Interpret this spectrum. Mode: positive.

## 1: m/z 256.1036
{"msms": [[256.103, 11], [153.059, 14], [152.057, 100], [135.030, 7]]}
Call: [M+H]+ of C9H13N5O4; a weak lead is ganciclovir, Nc1nc2c(ncn2COC(CO)CO)c(=O)[nH]1 or something close to it. Class: Imidazopyrimidines. It comes off at 0.4 min.
Ranked candidates for C9H13N5O4 [M+H]+: ganciclovir, Nc1nc2c(ncn2COC(CO)CO)c(=O)[nH]1: 0.35; 2-amino-9-(1,4-dihydroxybutan-2-yloxy)-1H-purin-6-one, Nc1nc2c(ncn2OC(CO)CCO)c(=O)[nH]1: 0.05; Nc1nc2c(ncn2OCC(CO)CO)c(=O)[nH]1: 0.03; 2-amino-9-(2,3-dihydroxypropoxymethyl)-1H-purin-6-one, Nc1nc2c(ncn2COCC(O)CO)c(=O)[nH]1: 0.03; COC(CO)OCn1cnc2c(=O)[nH]c(N)nc21: 0.03; other: 0.51
Peak formulas, by exact mass: m/z 135.030 C5H3N4O+; m/z 152.057 C5H6N5O+; m/z 256.103 precursor

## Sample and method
Source: Homo sapiens
MS platform: maXis 4G
Preparation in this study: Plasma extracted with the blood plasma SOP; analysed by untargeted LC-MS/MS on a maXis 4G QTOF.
Clinical group: liver cirrhosis
Material: blood plasma
Study: Nobel twin study blood plasma
